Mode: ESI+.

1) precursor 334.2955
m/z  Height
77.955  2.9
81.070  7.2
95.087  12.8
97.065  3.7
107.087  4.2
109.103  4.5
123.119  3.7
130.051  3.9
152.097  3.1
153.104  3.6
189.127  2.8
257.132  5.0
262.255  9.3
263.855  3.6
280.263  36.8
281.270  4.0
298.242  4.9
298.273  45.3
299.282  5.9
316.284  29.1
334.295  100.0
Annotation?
Best ion formula, uncertain: C18H40NO4+. Estimated probability 0.51. RT = 3.6 min.
Peak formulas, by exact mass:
- 334.295 = C18H40NO4+ precursor
- 316.284 = C18H38NO3+
- 298.273 = C18H36NO2+
- 280.263 = C18H34NO+
- 97.065 = C6H9O+
- 95.087 = C7H11+
- 81.070 = C6H9+

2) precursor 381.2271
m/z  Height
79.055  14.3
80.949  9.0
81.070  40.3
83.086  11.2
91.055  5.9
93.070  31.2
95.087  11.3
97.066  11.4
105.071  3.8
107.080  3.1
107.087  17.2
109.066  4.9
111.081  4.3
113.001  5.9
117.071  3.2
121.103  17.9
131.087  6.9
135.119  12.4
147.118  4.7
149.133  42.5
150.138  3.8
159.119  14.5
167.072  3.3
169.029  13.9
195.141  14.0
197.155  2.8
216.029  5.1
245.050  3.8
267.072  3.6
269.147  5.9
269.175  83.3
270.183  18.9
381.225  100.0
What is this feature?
Best ion formula, uncertain: C21H33O6+. This scan alone may not settle the call. Estimated probability 0.73. RT = 3.6 min.
Peak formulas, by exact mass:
- 381.225 = C21H33O6+ precursor
- 269.175 = C15H25O4+
- 149.133 = C11H17+
- 111.081 = C7H11O+
- 109.066 = C7H9O+
- 105.071 = C8H9+
- 93.070 = C7H9+
- 91.055 = C7H7+
- 83.086 = C6H11+
- 81.070 = C6H9+
- 79.055 = C6H7+

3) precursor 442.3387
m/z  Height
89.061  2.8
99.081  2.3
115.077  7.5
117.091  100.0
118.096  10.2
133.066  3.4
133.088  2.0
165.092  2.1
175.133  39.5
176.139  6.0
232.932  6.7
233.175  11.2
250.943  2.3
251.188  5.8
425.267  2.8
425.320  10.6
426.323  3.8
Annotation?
Tentatively PPG (7), CC(O)COC(C)COC(C)COC(C)COC(C)COC(C)COC(C)CO or a related isomer (C21H44O8, [M+NH4]+). This ion alone may not settle the call. Estimated probability 0.54. RT = 3.5 min.
Peak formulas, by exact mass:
- 233.175 = C12H25O4+
- 175.133 = C9H19O3+
- 117.091 = C6H13O2+

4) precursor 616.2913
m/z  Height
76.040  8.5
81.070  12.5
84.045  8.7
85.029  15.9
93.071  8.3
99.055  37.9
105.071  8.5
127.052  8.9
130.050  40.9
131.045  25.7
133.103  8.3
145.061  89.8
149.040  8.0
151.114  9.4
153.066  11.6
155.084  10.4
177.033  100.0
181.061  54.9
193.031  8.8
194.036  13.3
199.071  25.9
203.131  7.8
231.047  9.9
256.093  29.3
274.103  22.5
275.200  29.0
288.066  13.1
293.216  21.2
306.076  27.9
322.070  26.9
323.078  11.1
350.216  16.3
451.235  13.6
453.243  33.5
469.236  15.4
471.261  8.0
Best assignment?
Fragments with one fitting formula: 153.066 C7H9N2O2+, 145.061 C5H9N2O3+, 130.050 C5H8NO3+, 99.055 C4H7N2O+, 85.029 C4H5O2+, 81.070 C6H9+. RT = 3.6 min

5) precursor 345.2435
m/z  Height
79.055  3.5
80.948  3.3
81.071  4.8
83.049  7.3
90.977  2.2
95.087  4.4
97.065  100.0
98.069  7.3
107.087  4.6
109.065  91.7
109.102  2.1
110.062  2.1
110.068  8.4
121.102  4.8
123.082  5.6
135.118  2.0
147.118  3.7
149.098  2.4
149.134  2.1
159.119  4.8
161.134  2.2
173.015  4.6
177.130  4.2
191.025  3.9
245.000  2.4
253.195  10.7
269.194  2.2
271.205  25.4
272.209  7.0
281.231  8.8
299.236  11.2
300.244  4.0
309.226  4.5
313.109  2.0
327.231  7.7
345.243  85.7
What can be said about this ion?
[M+H]+ of C22H32O3; best candidate, uncertain: 3-oxo-23,24-bisnor-4-cholenoate, CC(C(=O)O)C1CCC2C3CCC4=CC(=O)CCC4(C)C3CCC12C. Class: Steroids and steroid derivatives. Estimated probability 0.56. RT = 3.5 min.
Peak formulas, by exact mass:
- 345.243 = C22H33O3+ precursor
- 327.231 = C22H31O2+
- 299.236 = C21H31O+
- 271.205 = C19H27O+
- 253.195 = C19H25+
- 109.065 = C7H9O+
- 97.065 = C6H9O+
- 83.049 = C5H7O+
- 81.071 = C6H9+
Ranked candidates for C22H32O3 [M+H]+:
- 3-oxo-23,24-bisnor-4-cholenoate, CC(C(=O)O)C1CCC2C3CCC4=CC(=O)CCC4(C)C3CCC12C, p=0.56
- CC(O)(C=O)C1CCC2C3CCC4=CC(=O)CCC4(C)C3CCC21C, p=0.06
- Testosterone propionate, CCC(=O)OC1CCC2C3CC=C4CC(=O)CCC4(C)C3CCC12C, p=0.04
- none of these, p=0.34

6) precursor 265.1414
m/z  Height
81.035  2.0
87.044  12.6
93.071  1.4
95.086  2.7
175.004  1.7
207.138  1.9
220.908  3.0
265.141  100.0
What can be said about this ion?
Likely formula C13H22O4 ([M+Na]+, ion C13H22NaO4+). This ion alone may not settle the call. Estimated probability 0.89. RT = 3.6 min.
Peak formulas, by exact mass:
- 265.141 = C13H22NaO4+ precursor
- 207.138 = C13H19O2+
- 95.086 = C7H11+
- 87.044 = C4H7O2+

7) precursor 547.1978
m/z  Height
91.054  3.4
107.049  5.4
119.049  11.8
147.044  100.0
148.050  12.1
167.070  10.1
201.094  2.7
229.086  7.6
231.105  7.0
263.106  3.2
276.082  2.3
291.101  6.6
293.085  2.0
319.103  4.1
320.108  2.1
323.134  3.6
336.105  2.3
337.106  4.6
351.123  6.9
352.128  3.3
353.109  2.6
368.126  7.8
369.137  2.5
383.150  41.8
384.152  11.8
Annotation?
Likely formula C31H30O9 ([M+H]+, ion C31H31O9+). Estimated probability 0.75. RT = 3.6 min.
Peak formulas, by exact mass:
- 383.150 = C22H23O6+
- 351.123 = C21H19O5+
- 337.106 = C20H17O5+
- 319.103 = C13H19O9+
- 291.101 = C19H15O3+
- 229.086 = C14H13O3+
- 167.070 = C9H11O3+
- 147.044 = C9H7O2+
- 119.049 = C8H7O+
- 107.049 = C7H7O+

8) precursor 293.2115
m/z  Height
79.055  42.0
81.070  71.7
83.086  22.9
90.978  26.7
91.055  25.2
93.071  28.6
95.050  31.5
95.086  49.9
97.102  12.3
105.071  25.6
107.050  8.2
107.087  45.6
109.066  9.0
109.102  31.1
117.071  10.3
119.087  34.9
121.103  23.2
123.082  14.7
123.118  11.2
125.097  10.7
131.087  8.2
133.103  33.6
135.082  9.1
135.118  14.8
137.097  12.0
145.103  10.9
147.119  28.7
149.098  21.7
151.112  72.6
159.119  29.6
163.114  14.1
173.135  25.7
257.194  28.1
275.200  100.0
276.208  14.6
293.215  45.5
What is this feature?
The ion is C18H29O3+. This scan alone may not settle the call. RT = 3.6 min

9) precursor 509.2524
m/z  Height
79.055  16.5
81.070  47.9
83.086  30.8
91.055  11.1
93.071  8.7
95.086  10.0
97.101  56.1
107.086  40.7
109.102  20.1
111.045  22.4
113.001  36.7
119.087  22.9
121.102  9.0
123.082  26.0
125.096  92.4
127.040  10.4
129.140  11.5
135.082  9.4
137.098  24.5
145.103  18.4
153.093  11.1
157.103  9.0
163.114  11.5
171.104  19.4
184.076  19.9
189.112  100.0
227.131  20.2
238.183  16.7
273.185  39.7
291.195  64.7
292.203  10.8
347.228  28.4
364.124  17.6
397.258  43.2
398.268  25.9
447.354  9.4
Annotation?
Fragments with one fitting formula: 125.096 C8H13O+, 107.086 C8H11+, 97.101 C7H13+, 93.071 C7H9+, 91.055 C7H7+, 81.070 C6H9+, 79.055 C6H7+. RT = 3.6 min

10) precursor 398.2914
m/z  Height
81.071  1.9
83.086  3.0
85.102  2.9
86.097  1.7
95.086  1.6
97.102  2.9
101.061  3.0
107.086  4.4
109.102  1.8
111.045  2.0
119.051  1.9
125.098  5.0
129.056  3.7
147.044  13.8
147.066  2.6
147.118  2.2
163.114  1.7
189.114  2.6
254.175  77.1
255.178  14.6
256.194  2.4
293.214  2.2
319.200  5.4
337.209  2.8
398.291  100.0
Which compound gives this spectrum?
Fragments with one fitting formula: 107.086 C8H11+. Ranked ion formulas (unconfirmed): C22H40NO5+ (47% of fragment height). RT = 3.7 min

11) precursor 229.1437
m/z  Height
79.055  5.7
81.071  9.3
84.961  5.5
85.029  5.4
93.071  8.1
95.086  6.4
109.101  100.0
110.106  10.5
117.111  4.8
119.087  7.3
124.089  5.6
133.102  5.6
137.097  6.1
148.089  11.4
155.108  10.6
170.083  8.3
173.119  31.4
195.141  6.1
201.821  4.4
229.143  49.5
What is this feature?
Best ion formula, uncertain: C12H21O4+. This ion alone may not settle the call. Estimated probability 0.74. RT = 3.6 min.
Peak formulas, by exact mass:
- 229.143 = C12H21O4+ precursor
- 148.089 = C10H12O+•
- 133.102 = C10H13+
- 109.101 = C8H13+
- 95.086 = C7H11+
- 93.071 = C7H9+
- 81.071 = C6H9+
- 79.055 = C6H7+

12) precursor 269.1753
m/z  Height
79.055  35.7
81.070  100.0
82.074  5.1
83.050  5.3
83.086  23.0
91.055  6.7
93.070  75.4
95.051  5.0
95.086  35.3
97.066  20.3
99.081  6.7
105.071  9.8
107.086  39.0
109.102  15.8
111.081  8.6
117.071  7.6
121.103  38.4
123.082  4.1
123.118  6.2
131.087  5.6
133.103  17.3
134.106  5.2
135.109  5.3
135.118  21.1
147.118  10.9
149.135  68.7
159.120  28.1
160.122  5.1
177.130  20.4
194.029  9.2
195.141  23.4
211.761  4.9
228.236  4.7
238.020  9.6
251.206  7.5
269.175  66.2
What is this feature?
The ion is C15H25O4+. This scan alone may not settle the call. Estimated probability 0.96. RT = 3.5 min.
Peak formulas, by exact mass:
- 269.175 = C15H25O4+ precursor
- 123.118 = C9H15+
- 111.081 = C7H11O+
- 109.102 = C8H13+
- 107.086 = C8H11+
- 105.071 = C8H9+
- 99.081 = C6H11O+
- 95.086 = C7H11+
- 93.070 = C7H9+
- 91.055 = C7H7+
- 83.086 = C6H11+
- 83.050 = C5H7O+
- 81.070 = C6H9+
- 79.055 = C6H7+

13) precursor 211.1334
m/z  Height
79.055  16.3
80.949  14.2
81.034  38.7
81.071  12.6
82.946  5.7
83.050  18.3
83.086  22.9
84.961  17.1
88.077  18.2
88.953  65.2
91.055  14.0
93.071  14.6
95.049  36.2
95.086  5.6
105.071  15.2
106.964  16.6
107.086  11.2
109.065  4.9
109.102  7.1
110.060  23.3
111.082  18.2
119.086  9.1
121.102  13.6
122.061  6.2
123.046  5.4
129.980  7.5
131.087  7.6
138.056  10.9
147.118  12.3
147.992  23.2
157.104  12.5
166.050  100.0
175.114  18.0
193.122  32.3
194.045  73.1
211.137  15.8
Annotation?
The ion is C12H19O3+. This scan alone may not settle the call. Much of the strong signal is not assigned to this ion. RT = 3.6 min

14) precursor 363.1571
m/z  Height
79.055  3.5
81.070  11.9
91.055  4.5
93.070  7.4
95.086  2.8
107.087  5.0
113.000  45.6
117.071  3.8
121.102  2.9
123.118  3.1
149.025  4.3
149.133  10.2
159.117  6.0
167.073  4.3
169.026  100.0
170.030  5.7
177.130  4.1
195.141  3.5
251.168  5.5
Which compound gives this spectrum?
Fragments with one fitting formula: 159.117 C12H15+, 149.133 C11H17+, 93.070 C7H9+, 81.070 C6H9+. RT = 3.6 min

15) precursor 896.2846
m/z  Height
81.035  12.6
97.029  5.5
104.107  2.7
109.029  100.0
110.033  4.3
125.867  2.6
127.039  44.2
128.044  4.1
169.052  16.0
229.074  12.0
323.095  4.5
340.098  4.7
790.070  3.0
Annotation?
Best ion formula, uncertain: C40H50NO22+. This scan alone may not settle the call. Estimated probability 0.80. RT = 3.6 min.
Peak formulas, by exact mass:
- 340.098 = C22H14NO3+
- 229.074 = C13H11NO3+•
- 169.052 = C11H7NO+•
- 127.039 = C6H7O3+
- 109.029 = C6H5O2+
- 97.029 = C5H5O2+
- 81.035 = C5H5O+

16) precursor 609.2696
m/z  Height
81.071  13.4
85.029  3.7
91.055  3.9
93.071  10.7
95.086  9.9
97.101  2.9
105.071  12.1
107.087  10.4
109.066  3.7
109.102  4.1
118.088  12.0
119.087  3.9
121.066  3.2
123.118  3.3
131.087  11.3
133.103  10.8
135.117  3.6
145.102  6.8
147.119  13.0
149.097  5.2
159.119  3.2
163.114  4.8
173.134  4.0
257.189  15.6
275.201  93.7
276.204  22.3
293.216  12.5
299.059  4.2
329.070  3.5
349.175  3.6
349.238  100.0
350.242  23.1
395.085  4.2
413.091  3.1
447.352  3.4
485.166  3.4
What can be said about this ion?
Likely formula C27H45O13P ([M+H]+, ion C27H46O13P+). Estimated probability 0.79. RT = 3.6 min.
Peak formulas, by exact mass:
- 349.238 = C21H33O4+
- 275.201 = C18H27O2+
- 257.189 = C18H25O+
- 145.102 = C11H13+
- 95.086 = C7H11+
- 93.071 = C7H9+
- 81.071 = C6H9+

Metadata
Organism or sample type: Zea mays
Instrument: Q-Exactive
Preparation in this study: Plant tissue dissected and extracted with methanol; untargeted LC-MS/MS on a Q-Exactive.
Material: corn plant tissue
Treatment: untreated control
Extract: methanol
Title: Corn-Bacillus Interaction V
Keywords: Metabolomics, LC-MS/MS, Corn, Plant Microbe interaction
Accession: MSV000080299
